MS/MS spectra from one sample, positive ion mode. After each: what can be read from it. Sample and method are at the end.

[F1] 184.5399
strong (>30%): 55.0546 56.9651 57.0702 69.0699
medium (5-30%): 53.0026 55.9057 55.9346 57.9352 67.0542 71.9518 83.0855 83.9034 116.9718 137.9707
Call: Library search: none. No confident formula. Retention 5.4 min.

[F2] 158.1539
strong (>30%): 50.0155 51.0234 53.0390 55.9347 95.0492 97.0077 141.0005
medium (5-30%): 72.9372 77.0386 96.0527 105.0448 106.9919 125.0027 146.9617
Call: Ion formula probably C9H20NO+. This spectrum alone may not be enough to confirm it. Much of the strong signal is not assigned to this ion. Retention 5.4 min.

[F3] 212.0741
strong (>30%): 50.0155 [C4H2+•] 51.0234 [C4H3+ (C6H11NO2S lost)] 53.0390 [C4H5+ (C6H9NO2S lost)] 70.0652 [C4H8N+ (C6H6O2S lost)] 95.0492 [C6H7O+ (C4H7NOS lost)] 141.0005 [C6H5O2S+ (C4H9N lost)] 212.0740 [C10H14NO2S+ precursor]
medium (5-30%): 53.0026 [C3HO+ (C7H13NOS lost)] 55.0546 [C4H7+ (C6H7NO2S lost)] 56.9651 71.0731 77.0386 [C6H5+ (C4H9NO2S lost)] 105.0448 170.0273 [C7H8NO2S+ (C3H6 lost)]
Call: Ion formula probably C10H14NO2S+. Retention 5.4 min.
Ranked candidates for C10H13NO2S [M+H]+: 0.44 1-(benzenesulfonyl)pyrrolidine, O=S(=O)(c1ccccc1)N1CCCC1; 0.56 none of these

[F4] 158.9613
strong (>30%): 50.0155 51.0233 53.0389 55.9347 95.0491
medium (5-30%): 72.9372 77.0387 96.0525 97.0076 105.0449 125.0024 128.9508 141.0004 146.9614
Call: Likely iron adduct ion: FeC3H5NO3+. A better scan would help confirm this. Retention 5.4 min.

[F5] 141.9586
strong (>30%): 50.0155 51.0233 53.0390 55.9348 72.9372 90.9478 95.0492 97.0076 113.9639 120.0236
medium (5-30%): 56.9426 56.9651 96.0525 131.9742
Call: Likely iron adduct ion: FeC3H4NO2+. Retention 5.4 min.

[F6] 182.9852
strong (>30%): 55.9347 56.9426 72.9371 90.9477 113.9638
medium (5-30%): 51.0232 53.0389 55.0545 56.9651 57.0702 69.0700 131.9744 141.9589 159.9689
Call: Reads as inorganic or metal-containing ion. Retention 5.5 min.

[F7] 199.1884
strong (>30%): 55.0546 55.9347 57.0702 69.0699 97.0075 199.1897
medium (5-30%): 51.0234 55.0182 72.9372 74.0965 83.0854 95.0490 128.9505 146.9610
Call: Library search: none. No confident formula. Fragments with one fitting formula: 74.0965 C4H12N+. Retention 5.4 min.

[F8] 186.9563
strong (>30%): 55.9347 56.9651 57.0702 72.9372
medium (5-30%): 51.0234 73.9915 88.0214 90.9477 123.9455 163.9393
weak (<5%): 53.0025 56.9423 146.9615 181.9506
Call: Reads as inorganic or metal-containing ion. Retention 5.4 min.

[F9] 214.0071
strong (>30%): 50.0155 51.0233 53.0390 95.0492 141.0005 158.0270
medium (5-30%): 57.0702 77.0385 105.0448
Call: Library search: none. No confident formula. Retention 5.4 min.

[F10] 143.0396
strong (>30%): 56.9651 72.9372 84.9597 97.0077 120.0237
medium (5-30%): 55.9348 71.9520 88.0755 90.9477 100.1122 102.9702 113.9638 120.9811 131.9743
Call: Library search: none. No confident formula. Retention 5.5 min.

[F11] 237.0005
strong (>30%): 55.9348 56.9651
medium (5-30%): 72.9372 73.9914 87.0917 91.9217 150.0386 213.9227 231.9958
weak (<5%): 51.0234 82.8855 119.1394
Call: Reads as inorganic or metal-containing ion. Retention 5.5 min.

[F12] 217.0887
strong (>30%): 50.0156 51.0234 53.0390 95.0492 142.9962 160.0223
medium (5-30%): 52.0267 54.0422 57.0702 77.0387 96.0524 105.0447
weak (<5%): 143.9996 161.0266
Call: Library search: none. Ranked ion formulas (unconfirmed): C10H17O3S+ (54% of fragment height). Fragments with one fitting formula: 95.0492 C6H7O+, 57.0702 C4H9+, 53.0390 C4H5+, 51.0234 C4H3+. Retention 5.4 min.

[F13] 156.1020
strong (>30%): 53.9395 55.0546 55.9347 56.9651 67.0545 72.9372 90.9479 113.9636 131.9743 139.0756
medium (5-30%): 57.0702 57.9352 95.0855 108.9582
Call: Ion formula C8H14NO2+; adduct and structure open. A better scan would help confirm this. Much of the strong signal is not assigned to this ion. Retention 5.4 min.

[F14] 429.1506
strong (>30%): 103.0543 [C8H7+] 130.0653 [C9H8N+] 150.0372 [C8H8NS+] 194.0368 [C10H9ClNO+] 280.1212 [C14H19ClN3O+ (C8H7NS lost)] 429.1514 [C22H26ClN4OS+ precursor]
medium (5-30%): 53.0390 [C4H5+] 90.0339 [C6H4N+] 95.0491 [C6H7O+] 123.0262 [C7H7S+] 131.0735 [C9H9N+•] 134.0060 [C7H4NS+] 193.0793 [C10H13N2S+] 195.0397
Call: [M+H]+ of C22H25ClN4OS; best candidate, uncertain: CSc1ccccc1C(=N)N1CCN(CCc2cc3c(cc2Cl)NC(=O)C3)CC1. Likely class: Indoles and derivatives. Retention 5.5 min.
Ranked candidates for C22H25ClN4OS [M+H]+: 0.66 CSc1ccccc1C(=N)N1CCN(CCc2cc3c(cc2Cl)NC(=O)C3)CC1; 0.34 none of these

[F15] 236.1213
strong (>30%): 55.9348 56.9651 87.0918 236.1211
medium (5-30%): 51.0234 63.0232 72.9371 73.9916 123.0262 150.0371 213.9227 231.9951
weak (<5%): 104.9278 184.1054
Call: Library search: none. No confident formula. Fragments with one fitting formula: 63.0232 C5H3+, 51.0234 C4H3+. Retention 5.5 min.

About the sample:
Organism: Homo sapiens
MS platform: Q Exactive
Sample: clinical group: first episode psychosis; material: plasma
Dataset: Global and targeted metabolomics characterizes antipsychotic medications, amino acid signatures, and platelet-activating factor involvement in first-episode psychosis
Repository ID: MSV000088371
